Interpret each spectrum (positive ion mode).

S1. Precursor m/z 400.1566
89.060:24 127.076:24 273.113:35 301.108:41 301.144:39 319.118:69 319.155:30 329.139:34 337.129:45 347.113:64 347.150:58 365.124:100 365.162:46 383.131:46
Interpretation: Precursor loses NH3 to 383.131. By mass alone: 127.076 C7H11O2+, 89.060 C4H9O2+. RT = 3.2 min

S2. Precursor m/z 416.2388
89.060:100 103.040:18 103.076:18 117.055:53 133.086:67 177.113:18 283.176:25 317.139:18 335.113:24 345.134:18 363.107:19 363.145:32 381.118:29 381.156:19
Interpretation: By mass alone: 117.055 C5H9O3+, 103.076 C5H11O2+, 103.040 C4H7O3+, 89.060 C4H9O2+. RT = 3.3 min

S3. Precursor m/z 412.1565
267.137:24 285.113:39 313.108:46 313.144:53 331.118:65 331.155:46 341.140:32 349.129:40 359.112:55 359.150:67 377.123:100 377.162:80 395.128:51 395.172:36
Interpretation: Likely calcium adduct ion: CaC14H32N2O7S+. RT = 3.3 min

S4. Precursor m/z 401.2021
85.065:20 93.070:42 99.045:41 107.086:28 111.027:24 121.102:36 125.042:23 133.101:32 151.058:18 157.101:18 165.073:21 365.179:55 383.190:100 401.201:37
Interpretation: C20H33O6S+; most likely C20H32O6S as [M+H]+. No structure assigned. RT = 3.4 min.
Peak assignments: 85.065 C5H9O+; 93.070 C7H9+; 99.045 C5H7O2+; 107.086 C8H11+; 111.027 C6H7S+; 121.102 C9H13+; 125.042 C7H9S+; 133.101 C10H13+; 151.058 C9H11S+; 157.101 C12H13+; 165.073 C10H13S+; 365.179 C20H29O4S+ loss of 2 H2O; 383.190 C20H31O5S+ loss of H2O; 401.201 precursor

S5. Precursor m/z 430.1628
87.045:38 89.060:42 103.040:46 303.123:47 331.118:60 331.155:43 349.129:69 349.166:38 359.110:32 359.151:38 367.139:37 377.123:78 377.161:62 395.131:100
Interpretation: By mass alone: 103.040 C4H7O3+, 89.060 C4H9O2+, 87.045 C4H7O2+. RT = 3.4 min

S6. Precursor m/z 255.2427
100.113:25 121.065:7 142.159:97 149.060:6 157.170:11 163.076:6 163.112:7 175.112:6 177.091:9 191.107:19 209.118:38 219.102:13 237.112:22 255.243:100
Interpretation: By mass alone: 157.170 C9H21N2+, 142.159 C9H20N+, 100.113 C6H14N+. RT = 3.4 min

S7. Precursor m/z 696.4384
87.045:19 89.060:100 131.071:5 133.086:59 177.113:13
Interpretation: Likely HO-PEG15-OH, OCCOCCOCCOCCOCCOCCOCCOCCOCCOCCOCCOCCOCCOCCOCCO (C30H62O16, [M+NH4]+). Likely class: Organooxygen compounds. RT = 3.4 min.
Structure candidates for C30H62O16 [M+NH4]+, most likely first: HO-PEG15-OH, OCCOCCOCCOCCOCCOCCOCCOCCOCCOCCOCCOCCOCCOCCOCCO: 0.89; other: 0.11
Peak assignments: 87.045 C4H7O2+; 89.060 C4H9O2+; 131.071 C6H11O3+; 133.086 C6H13O3+; 177.113 C8H17O4+

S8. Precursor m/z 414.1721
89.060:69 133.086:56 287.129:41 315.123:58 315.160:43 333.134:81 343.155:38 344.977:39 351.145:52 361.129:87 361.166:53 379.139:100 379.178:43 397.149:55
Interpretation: Likely metal adduct ion. RT = 3.4 min

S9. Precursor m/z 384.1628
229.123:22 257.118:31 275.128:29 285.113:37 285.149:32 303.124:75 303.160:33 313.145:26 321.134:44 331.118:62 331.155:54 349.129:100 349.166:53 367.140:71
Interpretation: Likely calcium adduct ion: CaC13H32N2O6S+. RT = 3.4 min

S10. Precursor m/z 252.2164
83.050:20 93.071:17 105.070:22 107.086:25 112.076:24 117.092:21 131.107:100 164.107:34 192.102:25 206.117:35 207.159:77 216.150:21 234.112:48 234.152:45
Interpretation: Best ion formula, uncertain: C12H30NO4+. This scan alone may not settle the call. RT = 3.4 min.
Peak assignments: 83.050 C5H7O+ loss of C7H23NO3; 93.071 C7H9+ loss of C5H21NO4; 105.070 C8H9+ loss of C4H21NO4; 107.086 C8H11+ loss of C4H19NO4; 117.092 C6H13O2+ loss of C6H17NO2; 131.107 C7H15O2+ loss of C5H15NO2; 207.159 C10H23O4+ loss of C2H7N

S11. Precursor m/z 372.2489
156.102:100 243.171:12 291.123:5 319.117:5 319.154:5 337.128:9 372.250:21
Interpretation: Best ion formula, uncertain: C18H34N3O5+. RT = 3.5 min.
Peak assignments: 156.102 C8H14NO2+; 243.171 C12H23N2O3+ loss of C6H11NO2; 372.250 precursor

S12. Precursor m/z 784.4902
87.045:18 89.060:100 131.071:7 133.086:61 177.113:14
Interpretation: Likely HO-PEG17-OH, OCCOCCOCCOCCOCCOCCOCCOCCOCCOCCOCCOCCOCCOCCOCCOCCOCCO (C34H70O18, [M+NH4]+). RT = 3.5 min.
Structure candidates for C34H70O18 [M+NH4]+, most likely first: HO-PEG17-OH, OCCOCCOCCOCCOCCOCCOCCOCCOCCOCCOCCOCCOCCOCCOCCOCCOCCO: 0.87; other: 0.13
Peak assignments: 87.045 C4H7O2+; 89.060 C4H9O2+; 131.071 C6H11O3+; 133.086 C6H13O3+; 177.113 C8H17O4+

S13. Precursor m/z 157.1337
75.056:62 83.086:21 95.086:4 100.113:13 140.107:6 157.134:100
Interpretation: Tentatively 1-cyclohexyl-3-methylurea, CNC(=O)NC1CCCCC1 (C8H16N2O, [M+H]+). RT = 3.5 min.
Structure candidates for C8H16N2O [M+H]+, most likely first: 1-cyclohexyl-3-methylurea, CNC(=O)NC1CCCCC1: 0.61; other: 0.39
Peak assignments: 75.056 C2H7N2O+ loss of C6H10; 83.086 C6H11+ loss of C2H6N2O; 95.086 C7H11+ loss of CH6N2O; 100.113 C6H14N+ loss of C2H3NO; 140.107 C8H14NO+ loss of NH3; 157.134 precursor

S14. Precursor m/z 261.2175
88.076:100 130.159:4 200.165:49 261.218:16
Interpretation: Best ion formula, uncertain: C13H29N2O3+. RT = 3.5 min.
Peak assignments: 88.076 C4H10NO+ loss of C9H19NO2; 130.159 C8H20N+ loss of C5H9NO3; 200.165 C11H22NO2+ loss of C2H7NO; 261.218 precursor

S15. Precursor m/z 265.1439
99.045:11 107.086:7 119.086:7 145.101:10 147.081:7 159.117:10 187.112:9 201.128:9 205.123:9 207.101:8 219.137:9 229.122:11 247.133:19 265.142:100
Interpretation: Precursor loses C2H4O2 to 205.123, CH2O2 + H2O to 201.128, C6H10O4 to 119.086. By mass alone: 159.117 C12H15+, 145.101 C11H13+, 119.086 C9H11+, 107.086 C8H11+, 99.045 C5H7O2+. RT = 3.6 min

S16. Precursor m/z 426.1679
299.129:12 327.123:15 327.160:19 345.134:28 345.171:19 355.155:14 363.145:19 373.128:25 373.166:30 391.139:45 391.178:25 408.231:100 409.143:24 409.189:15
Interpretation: Best ion formula, uncertain: C21H29ClNO6+. RT = 3.6 min

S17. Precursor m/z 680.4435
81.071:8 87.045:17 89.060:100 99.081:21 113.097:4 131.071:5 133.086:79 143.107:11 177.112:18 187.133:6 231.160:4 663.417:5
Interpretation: [M+NH4]+ of C30H62O15; a weak lead is OCCOCCOCCOCCOCCOCCOCCCCOCCOCCOCCOCCOCCOCCOCCO or something close to it. RT = 3.7 min.
Structure candidates for C30H62O15 [M+NH4]+, most likely first: CCOCCOCCOCCOCCOCCOCCOCCOCCOCCOCCOCCOCCOCCOCCO: 0.30; OCCOCCOCCOCCOCCOCCOCCCCOCCOCCOCCOCCOCCOCCOCCO: 0.17; other: 0.53
Peak assignments: 81.071 C6H9+; 87.045 C4H7O2+; 89.060 C4H9O2+; 99.081 C6H11O+; 113.097 C7H13O+; 131.071 C6H11O3+; 133.086 C6H13O3+; 143.107 C8H15O2+; 177.112 C8H17O4+; 187.133 C10H19O3+; 231.160 C12H23O4+; 663.417 C30H63O15+ loss of NH3

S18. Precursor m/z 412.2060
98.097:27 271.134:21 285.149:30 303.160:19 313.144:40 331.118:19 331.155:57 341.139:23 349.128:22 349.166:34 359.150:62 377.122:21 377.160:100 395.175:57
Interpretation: By mass alone: 98.097 C6H12N+. RT = 3.7 min

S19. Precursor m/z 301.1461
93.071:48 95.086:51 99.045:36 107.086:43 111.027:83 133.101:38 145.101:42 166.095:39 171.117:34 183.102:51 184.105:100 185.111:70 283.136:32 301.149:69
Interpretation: Precursor loses H2O to 283.136. By mass alone: 145.101 C11H13+, 133.101 C10H13+, 107.086 C8H11+, 99.045 C5H7O2+, 95.086 C7H11+, 93.071 C7H9+. RT = 3.7 min

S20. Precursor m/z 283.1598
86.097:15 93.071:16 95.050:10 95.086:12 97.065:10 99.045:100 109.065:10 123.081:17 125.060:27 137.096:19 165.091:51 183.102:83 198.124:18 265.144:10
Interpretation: By mass alone: 86.097 C5H12N+. RT = 3.7 min

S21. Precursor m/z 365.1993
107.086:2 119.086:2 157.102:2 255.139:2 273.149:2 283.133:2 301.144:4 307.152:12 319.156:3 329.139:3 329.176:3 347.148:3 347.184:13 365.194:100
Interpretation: By mass alone: 157.102 C12H13+, 119.086 C9H11+, 107.086 C8H11+. RT = 3.7 min

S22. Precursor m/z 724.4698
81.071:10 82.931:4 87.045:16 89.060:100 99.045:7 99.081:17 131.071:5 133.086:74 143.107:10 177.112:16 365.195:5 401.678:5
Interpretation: C32H70NO16+; most likely C32H66O16 as [M+NH4]+. No structure assigned. Likely class: Organooxygen compounds. RT = 3.7 min.
Peak assignments: 81.071 C6H9+; 87.045 C4H7O2+; 89.060 C4H9O2+; 99.045 C5H7O2+; 99.081 C6H11O+; 131.071 C6H11O3+; 133.086 C6H13O3+; 143.107 C8H15O2+; 177.112 C8H17O4+

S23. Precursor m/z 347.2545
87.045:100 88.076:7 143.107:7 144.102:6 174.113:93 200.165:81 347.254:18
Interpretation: Tentative formulas, best first: C17H35N2O5+, score 0.52. If right, neutral C17H34N2O5, [M+H]+. Under C17H35N2O5+: fragments: 200.165 C11H22NO2+, 174.113 C8H16NO3+, 144.102 C7H14NO2+, 143.107 C8H15O2+, 88.076 C4H10NO+, 87.045 C4H7O2+. RT = 3.8 min

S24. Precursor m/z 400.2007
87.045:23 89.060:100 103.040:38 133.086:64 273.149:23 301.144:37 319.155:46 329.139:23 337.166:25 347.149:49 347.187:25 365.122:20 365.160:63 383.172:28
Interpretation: By mass alone: 103.040 C4H7O3+, 89.060 C4H9O2+, 87.045 C4H7O2+. RT = 3.8 min

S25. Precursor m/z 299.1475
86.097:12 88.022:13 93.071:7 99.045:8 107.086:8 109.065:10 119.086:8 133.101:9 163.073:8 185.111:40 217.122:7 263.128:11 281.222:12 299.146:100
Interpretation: Precursor loses 2 H2O to 263.128. By mass alone: 133.101 C10H13+, 119.086 C9H11+, 109.065 C7H9O+, 107.086 C8H11+, 99.045 C5H7O2+, 93.071 C7H9+, 86.097 C5H12N+. RT = 3.8 min

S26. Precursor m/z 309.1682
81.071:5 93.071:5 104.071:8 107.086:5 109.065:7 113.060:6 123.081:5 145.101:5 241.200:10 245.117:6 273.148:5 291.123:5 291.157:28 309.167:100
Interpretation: Precursor loses 2 H2O to 273.148. By mass alone: 145.101 C11H13+, 113.060 C6H9O2+, 109.065 C7H9O+, 107.086 C8H11+, 104.071 C4H10NO2+, 93.071 C7H9+, 81.071 C6H9+. RT = 3.8 min

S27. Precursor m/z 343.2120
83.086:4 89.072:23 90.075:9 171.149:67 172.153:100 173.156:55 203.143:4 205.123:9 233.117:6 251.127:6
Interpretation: The ion is C18H31O6+. This scan alone may not settle the call. Much of the strong signal is not assigned to this ion. RT = 3.8 min

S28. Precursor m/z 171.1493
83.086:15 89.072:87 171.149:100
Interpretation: C9H19N2O+; most likely C9H18N2O as [M+H]+. No structure assigned. RT = 3.8 min.
Structure candidates for C9H18N2O [M+H]+, most likely first: 2-amino-N-cyclohexylpropanamide, CC(N)C(=O)NC1CCCCC1: 0.07; 2-(methylamino)-N-(1-methylcyclopentyl)acetamide, CNCC(=O)NC1(C)CCCC1: 0.04; 1-Cyclohexyl-3-ethylurea, CCNC(=O)NC1CCCCC1: 0.04; other: 0.85
Peak assignments: 83.086 C6H11+ loss of C3H8N2O; 89.072 C3H9N2O+ loss of C6H10; 171.149 precursor

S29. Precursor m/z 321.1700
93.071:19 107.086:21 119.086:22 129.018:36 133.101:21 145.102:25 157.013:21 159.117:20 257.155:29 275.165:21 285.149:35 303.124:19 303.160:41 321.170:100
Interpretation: C18H25O5+; most likely C18H24O5 as [M+H]+. No structure assigned. RT = 3.9 min.
Peak assignments: 93.071 C7H9+; 107.086 C8H11+; 119.086 C9H11+; 129.018 C5H5O4+ loss of C13H20O; 133.101 C10H13+ loss of C8H12O5; 145.102 C11H13+ loss of C7H12O5; 157.013 C6H5O5+ loss of C12H20; 159.117 C12H15+ loss of C6H10O5; 257.155 C17H21O2+ loss of CH2O2 + H2O; 275.165 C17H23O3+ loss of CH2O2; 285.149 C18H21O3+ loss of 2 H2O; 303.160 C18H23O4+ loss of H2O; 321.170 precursor

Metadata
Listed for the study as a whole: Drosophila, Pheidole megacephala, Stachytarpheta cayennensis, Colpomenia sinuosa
Acquired on: Q Exactive
Method: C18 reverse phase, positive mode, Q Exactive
Extract: methanol (100%)
Material: seawater dissolved organic matter
Latitude and longitude as deposited: 21.64 N, 158.07 W
Dataset: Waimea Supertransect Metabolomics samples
